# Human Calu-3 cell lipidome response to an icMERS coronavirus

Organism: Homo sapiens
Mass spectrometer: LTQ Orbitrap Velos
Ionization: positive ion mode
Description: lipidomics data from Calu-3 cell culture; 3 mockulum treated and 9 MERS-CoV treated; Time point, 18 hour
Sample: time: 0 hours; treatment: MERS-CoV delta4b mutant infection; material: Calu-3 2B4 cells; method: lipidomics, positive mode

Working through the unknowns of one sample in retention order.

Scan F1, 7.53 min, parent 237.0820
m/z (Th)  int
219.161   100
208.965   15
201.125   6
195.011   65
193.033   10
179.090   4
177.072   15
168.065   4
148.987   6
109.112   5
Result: Probably not a sample metabolite as such: calcium adduct ion, CaC8H21O3S+. This scan alone may not settle the call.

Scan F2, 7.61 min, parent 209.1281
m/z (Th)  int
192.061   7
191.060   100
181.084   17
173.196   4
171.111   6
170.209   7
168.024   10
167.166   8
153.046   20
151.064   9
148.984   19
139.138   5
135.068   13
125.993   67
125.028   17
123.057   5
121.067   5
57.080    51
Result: Ion formula probably C11H17N2O2+. This scan alone may not settle the call. Some main peaks are unassigned, so the spectrum may be mixed.

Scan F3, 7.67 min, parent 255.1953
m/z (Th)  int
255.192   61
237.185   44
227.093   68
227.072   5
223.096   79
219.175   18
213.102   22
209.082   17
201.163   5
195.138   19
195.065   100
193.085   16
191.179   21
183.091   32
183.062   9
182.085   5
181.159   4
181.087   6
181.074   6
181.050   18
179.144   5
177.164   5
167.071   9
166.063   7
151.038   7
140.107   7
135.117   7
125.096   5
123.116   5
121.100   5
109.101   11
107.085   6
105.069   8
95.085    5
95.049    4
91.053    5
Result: Mass differences fit H2O to 237.185, 2 H2O to 219.175, CH2O2 + H2O to 191.179. Low-mass fragments fit 135.117 C10H15+, 123.116 C9H15+, 109.101 C8H13+, 107.085 C8H11+, 95.085 C7H11+.

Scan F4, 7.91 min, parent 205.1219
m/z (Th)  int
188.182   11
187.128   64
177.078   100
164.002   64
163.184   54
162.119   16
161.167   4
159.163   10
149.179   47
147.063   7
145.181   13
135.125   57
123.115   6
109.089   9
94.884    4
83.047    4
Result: Ion formula probably C13H17O2+. This scan alone may not settle the call. Some main peaks are unassigned, so the spectrum may be mixed.

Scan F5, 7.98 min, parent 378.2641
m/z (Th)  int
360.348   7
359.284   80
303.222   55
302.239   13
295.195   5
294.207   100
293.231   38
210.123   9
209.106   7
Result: Ion formula probably C23H32N5+. Another ion of the same compound would help confirm this.

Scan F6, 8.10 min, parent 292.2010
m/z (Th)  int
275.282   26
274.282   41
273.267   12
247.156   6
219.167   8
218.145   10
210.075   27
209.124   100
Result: The ion is C16H26N3O2+. This scan alone may not settle the call. Some main peaks are unassigned, so the spectrum may be mixed.

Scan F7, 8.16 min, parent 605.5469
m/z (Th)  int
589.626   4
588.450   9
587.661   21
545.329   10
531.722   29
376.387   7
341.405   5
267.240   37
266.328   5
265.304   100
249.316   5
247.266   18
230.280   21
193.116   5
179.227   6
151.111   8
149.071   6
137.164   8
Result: Ion formula probably C39H73O4+. This scan alone may not settle the call. Some main peaks are unassigned, so the spectrum may be mixed.

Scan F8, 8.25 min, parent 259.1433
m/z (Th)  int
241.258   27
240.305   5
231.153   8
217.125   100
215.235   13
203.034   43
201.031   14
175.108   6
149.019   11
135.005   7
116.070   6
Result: The ion is C15H19N2O2+. This scan alone may not settle the call. Some main peaks are unassigned, so the spectrum may be mixed.

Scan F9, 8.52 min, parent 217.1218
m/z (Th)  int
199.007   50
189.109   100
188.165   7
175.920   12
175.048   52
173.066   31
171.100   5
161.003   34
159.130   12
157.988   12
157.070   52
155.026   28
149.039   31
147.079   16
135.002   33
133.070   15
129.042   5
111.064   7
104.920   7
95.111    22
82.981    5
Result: Ion formula probably C14H17O2+. This scan alone may not settle the call. Some main peaks are unassigned, so the spectrum may be mixed.

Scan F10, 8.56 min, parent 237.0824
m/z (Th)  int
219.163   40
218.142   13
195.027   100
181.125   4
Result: Probably not a sample metabolite as such: calcium adduct ion, CaC8H21O3S+. This scan alone may not settle the call.

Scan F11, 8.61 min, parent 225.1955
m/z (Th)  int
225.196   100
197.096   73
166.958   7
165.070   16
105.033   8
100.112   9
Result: Ion formula probably C13H25N2O+. The call may need more than this one scan.

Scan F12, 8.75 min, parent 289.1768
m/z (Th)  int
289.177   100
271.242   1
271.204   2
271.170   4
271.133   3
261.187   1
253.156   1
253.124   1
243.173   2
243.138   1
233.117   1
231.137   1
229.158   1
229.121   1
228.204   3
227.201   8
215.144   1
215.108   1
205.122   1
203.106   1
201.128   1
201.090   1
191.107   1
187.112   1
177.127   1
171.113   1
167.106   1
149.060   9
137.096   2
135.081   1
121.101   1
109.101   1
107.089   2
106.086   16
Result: Mass differences fit CH2O2 to 243.173. Low-mass fragments fit 137.096 C9H13O+, 135.081 C9H11O+, 121.101 C9H13+, 106.086 C4H12NO2+.

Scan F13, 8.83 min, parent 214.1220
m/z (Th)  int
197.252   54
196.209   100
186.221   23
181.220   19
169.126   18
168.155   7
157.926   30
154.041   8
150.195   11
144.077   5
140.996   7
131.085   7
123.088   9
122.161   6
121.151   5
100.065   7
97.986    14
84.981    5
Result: The ion is C14H16NO+. This scan alone may not settle the call. Some main peaks are unassigned, so the spectrum may be mixed.

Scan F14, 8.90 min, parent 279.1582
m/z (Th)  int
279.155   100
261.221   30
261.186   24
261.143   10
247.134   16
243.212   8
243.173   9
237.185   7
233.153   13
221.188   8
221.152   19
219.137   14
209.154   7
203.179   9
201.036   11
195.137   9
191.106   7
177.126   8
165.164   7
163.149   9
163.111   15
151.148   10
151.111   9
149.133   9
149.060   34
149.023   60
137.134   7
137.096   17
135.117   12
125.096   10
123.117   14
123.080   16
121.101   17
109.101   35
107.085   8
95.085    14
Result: Likely formula C16H22O4 ([M+H]+, ion C16H23O4+).
Peaks: 95.085 C7H11+; 107.085 C8H11+; 109.101 C8H13+; 121.101 C9H13+; 123.080 C8H11O+; 123.117 C9H15+; 125.096 C8H13O+; 135.117 C10H15+; 137.096 C9H13O+; 149.023 C8H5O3+; 149.060 C9H9O2+; 149.133 C11H17+; 151.111 C10H15O+; 151.148 C11H19+; 163.111 C11H15O+; 163.149 C12H19+; 165.164 C12H21+; 191.106 C12H15O2+ (loss of C4H8O2); 195.137 C12H19O2+ (loss of C4H4O2); 209.154 C13H21O2+ (loss of C3H2O2); 219.137 C14H19O2+ (loss of C2H4O2); 233.153 C15H21O2+ (loss of CH2O2); 247.134 C15H19O3+ (loss of CH4O)
Structure candidates for C16H22O4 [M+H]+, most likely first: Dibutyl phthalate, CCCCOC(=O)c1ccccc1C(=O)OCCCC 0.15; Octyl hydrogen phthalate, CCCCCCCCOC(=O)c1ccccc1C(=O)O 0.04; not listed 0.81

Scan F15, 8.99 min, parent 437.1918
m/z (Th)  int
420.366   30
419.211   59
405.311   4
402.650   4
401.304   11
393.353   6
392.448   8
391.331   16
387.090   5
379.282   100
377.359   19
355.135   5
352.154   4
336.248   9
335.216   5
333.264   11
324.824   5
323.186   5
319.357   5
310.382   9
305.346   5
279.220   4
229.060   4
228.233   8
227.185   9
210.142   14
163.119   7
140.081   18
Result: Ion formula probably C24H30NaO6+. This scan alone may not settle the call. Some main peaks are unassigned, so the spectrum may be mixed.

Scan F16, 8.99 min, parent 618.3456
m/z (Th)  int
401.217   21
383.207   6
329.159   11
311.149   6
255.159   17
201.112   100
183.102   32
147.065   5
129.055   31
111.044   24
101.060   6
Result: Tentatively (AA-BD)3 cyclic, O=C1CCCCC(=O)OCCCCOC(=O)CCCCC(=O)OCCCCOC(=O)CCCCC(=O)OCCCCO1 (C30H48O12, [M+NH4]+). Likely class: Carboxylic acids and derivatives.
Peaks: 101.060 C5H9O2+; 111.044 C6H7O2+; 129.055 C6H9O3+; 147.065 C6H11O4+; 183.102 C10H15O3+; 201.112 C10H17O4+; 255.159 C14H23O4+; 311.149 C16H23O6+; 329.159 C16H25O7+; 383.207 C20H31O7+; 401.217 C20H33O8+
Structure candidates for C30H48O12 [M+NH4]+, most likely first: (AA-BD)3 cyclic, O=C1CCCCC(=O)OCCCCOC(=O)CCCCC(=O)OCCCCOC(=O)CCCCC(=O)OCCCCO1 0.67; not listed 0.33
